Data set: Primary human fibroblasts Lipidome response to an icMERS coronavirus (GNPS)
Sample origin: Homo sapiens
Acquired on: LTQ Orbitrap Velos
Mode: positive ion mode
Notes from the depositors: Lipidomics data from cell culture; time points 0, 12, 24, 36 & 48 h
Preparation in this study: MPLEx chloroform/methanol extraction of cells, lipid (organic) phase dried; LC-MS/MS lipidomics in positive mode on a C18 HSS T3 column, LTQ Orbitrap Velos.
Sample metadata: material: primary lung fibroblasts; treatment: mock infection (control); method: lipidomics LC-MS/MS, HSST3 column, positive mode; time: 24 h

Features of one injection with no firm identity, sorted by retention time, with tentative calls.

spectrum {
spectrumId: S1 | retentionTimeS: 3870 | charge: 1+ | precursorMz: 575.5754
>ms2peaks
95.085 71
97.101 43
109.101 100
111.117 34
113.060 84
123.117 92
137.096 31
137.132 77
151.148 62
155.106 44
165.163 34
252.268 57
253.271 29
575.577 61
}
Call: Ion formula probably C39H75O2+. (p = 0.56).
Fragment ions: 575.577 precursor; 165.163 C12H21+; 155.106 C9H15O2+; 151.148 C11H19+; 137.132 C10H17+; 137.096 C9H13O+; 123.117 C9H15+; 113.060 C6H9O2+; 111.117 C8H15+; 109.101 C8H13+; 97.101 C7H13+; 95.085 C7H11+

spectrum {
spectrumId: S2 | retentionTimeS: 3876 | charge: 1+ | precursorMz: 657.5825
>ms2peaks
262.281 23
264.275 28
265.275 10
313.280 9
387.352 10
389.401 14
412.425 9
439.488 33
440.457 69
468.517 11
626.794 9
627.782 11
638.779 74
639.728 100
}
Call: Ion formula C39H78NO6+; adduct and structure open. The selected precursor is its M+1 isotope peak.

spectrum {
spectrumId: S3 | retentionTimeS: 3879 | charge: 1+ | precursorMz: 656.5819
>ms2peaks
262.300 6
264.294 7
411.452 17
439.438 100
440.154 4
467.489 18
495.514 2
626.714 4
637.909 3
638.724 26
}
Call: Ion formula C39H78NO6+; adduct and structure open. Likely class: Glycerolipids. This scan alone may not settle the call. (p = 0.98).
Fragment ions: 411.452 C28H59O+

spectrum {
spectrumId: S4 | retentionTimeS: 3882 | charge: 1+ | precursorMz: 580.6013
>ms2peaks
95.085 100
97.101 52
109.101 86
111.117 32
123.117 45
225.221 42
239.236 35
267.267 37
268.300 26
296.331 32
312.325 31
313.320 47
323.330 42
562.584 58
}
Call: Low-mass fragments fit 111.117 C8H15+, 97.101 C7H13+.

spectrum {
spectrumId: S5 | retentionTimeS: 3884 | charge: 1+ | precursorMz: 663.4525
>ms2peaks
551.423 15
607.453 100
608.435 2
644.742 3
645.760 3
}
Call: Ion formula C42H64O4P+; adduct and structure open. This scan alone may not settle the call. Some main peaks are unassigned, so the spectrum may be mixed.

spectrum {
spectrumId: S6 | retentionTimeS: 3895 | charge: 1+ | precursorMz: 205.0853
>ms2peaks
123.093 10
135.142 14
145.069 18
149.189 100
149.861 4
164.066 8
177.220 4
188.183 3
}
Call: Ion formula C12H13O3+; adduct and structure open. This scan alone may not settle the call. Some main peaks are unassigned, so the spectrum may be mixed.

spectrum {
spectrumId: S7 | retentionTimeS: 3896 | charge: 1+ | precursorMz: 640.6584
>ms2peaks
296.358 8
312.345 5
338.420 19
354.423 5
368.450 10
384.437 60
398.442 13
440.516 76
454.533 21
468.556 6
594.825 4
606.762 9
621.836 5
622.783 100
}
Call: Ion formula probably C41H86NO3+. This scan alone may not settle the call.

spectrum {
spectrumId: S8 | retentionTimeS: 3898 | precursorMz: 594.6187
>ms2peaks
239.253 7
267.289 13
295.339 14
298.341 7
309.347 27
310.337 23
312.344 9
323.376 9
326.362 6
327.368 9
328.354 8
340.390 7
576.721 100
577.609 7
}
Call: Ion formula C39H80NO2+; adduct and structure open. This scan alone may not settle the call.

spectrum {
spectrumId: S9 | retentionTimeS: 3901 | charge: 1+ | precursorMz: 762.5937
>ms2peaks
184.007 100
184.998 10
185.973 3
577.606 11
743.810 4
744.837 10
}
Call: Ion formula probably C42H85NO8P+. This scan alone may not settle the call. (p = 0.67).
Fragment ions: 184.998 C7H6O4P+

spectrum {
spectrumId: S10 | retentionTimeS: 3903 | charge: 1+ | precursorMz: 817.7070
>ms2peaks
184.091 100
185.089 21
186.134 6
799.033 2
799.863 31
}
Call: Ion formula probably C47H96N2O6P+. The selected precursor is its M+2 isotope peak.

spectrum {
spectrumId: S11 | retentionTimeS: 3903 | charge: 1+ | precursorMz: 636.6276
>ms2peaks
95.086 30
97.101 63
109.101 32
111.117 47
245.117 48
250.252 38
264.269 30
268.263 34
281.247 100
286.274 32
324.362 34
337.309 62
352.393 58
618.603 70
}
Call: Probably Cer 41:1;O2, C41H81NO3, as [M+H]+. (p = 0.89).
Fragment ions: 352.393 C24H50N+; 337.309 C22H41O2+; 324.362 C22H46N+; 286.274 C17H36NO2+; 281.247 C18H33O2+; 268.263 C17H34NO+; 264.269 C18H34N+; 250.252 C17H32N+; 111.117 C8H15+; 109.101 C8H13+; 97.101 C7H13+; 95.086 C7H11+

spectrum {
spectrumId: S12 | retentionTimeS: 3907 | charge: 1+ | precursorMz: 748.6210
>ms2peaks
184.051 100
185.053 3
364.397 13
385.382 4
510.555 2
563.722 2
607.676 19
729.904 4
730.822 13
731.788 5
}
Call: Probably PC O-34:0, C42H86NO7P, as [M+H]+. (p = 0.71).
Fragment ions: 385.382 C28H49+; 364.397 C25H50N+

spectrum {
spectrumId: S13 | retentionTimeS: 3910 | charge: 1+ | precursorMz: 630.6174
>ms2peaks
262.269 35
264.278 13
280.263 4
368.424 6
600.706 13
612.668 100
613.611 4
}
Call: Ion formula probably C42H80NO2+. This scan alone may not settle the call. Some main peaks are unassigned, so the spectrum may be mixed.

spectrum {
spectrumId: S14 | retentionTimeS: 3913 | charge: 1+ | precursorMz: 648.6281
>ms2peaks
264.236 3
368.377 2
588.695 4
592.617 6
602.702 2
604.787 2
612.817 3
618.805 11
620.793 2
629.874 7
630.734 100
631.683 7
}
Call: Ion formula C42H82NO3+; adduct and structure open. This scan alone may not settle the call.

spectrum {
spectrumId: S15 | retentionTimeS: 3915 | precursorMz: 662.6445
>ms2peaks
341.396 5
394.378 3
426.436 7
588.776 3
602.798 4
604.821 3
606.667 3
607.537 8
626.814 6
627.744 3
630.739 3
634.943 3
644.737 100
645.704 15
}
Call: Ion formula C43H84NO3+; adduct and structure open. This scan alone may not settle the call.

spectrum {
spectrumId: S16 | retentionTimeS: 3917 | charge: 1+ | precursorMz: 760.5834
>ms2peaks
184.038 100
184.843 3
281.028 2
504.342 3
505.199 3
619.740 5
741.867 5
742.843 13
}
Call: Probably PC 34:1, C42H82NO8P, as [M+H]+. (p = 0.84)

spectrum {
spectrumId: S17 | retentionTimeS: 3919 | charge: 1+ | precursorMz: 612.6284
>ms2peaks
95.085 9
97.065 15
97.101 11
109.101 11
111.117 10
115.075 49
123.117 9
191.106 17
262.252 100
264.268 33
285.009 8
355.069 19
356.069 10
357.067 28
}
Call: Low-mass fragments fit 111.117 C8H15+, 97.101 C7H13+.

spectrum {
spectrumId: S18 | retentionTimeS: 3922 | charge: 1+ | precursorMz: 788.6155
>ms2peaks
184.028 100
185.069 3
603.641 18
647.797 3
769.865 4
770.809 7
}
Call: Ion formula probably C44H87NO8P+. (p = 0.61).
Fragment ions: 603.641 C42H83O+

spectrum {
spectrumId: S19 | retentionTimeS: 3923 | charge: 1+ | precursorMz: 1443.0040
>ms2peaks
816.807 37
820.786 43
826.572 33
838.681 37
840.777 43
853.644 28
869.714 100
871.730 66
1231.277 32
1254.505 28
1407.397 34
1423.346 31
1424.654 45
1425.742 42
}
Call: Ion formula probably C79H146NO17P2+. This scan alone may not settle the call. Some main peaks are unassigned, so the spectrum may be mixed.

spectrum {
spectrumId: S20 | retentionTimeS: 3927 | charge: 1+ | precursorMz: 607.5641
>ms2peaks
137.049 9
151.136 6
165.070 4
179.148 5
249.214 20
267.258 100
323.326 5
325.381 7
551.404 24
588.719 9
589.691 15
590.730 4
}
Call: Ion formula C39H75O4+; adduct and structure open. This scan alone may not settle the call.

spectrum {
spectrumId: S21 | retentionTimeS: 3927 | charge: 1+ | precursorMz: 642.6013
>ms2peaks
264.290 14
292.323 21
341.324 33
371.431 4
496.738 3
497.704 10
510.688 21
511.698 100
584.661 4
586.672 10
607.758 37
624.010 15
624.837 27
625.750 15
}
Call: Ion formula probably C39H80NO5+. This scan alone may not settle the call. Some main peaks are unassigned, so the spectrum may be mixed.

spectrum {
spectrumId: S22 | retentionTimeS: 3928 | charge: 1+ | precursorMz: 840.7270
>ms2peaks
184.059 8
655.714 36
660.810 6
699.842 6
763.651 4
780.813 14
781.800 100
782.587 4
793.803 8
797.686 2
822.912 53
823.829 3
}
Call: Ion formula probably C50H98NO8+. Another ion of the same compound would help confirm this. Some main peaks are unassigned, so the spectrum may be mixed.

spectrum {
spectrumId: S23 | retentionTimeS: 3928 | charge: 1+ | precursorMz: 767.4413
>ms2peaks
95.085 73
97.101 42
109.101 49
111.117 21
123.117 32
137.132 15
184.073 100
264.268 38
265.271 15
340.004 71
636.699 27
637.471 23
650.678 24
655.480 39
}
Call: Low-mass fragments fit 111.117 C8H15+, 97.101 C7H13+.

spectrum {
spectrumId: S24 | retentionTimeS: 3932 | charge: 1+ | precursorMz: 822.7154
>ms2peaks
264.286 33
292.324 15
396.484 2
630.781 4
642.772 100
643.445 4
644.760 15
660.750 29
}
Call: Ion formula C50H96NO7+; adduct and structure open. This scan alone may not settle the call. Some main peaks are unassigned, so the spectrum may be mixed.

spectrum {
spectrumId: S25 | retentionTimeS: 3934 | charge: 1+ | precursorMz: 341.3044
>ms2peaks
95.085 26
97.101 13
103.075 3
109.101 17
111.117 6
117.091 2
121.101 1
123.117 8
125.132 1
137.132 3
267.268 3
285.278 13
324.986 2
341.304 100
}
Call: Probably MG 18:0, C21H42O4, as [M+H-H2O]+. (p = 0.82).
Fragment ions: 341.304 precursor; 285.278 C18H37O2+ loss of C3H4O; 267.268 C18H35O+ loss of C3H6O2; 137.132 C10H17+; 125.132 C9H17+; 123.117 C9H15+; 121.101 C9H13+; 117.091 C6H13O2+; 111.117 C8H15+; 109.101 C8H13+; 103.075 C5H11O2+; 97.101 C7H13+; 95.085 C7H11+

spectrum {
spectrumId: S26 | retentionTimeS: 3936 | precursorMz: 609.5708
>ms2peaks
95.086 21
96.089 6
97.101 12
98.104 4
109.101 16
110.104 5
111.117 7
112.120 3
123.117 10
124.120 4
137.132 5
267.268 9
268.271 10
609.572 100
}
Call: Ion formula probably C39H75O4+. The selected precursor is its M+2 isotope peak. (p = 0.53)

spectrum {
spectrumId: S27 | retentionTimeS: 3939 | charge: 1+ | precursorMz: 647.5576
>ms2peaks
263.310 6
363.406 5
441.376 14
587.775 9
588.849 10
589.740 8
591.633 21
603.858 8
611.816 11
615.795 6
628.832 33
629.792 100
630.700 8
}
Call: Ion formula C39H76NaO5+; adduct and structure open. This scan alone may not settle the call.

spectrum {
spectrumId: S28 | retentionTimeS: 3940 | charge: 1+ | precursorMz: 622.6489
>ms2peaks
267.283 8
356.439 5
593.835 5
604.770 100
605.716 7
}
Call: Ion formula probably C41H84NO2+. This scan alone may not settle the call.

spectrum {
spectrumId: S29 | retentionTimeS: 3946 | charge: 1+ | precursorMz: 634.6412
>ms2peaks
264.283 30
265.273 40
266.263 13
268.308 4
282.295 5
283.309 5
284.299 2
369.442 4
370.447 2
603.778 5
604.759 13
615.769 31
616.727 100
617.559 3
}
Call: Ion formula probably C42H82NO2+. The selected precursor is its M+2 isotope peak.
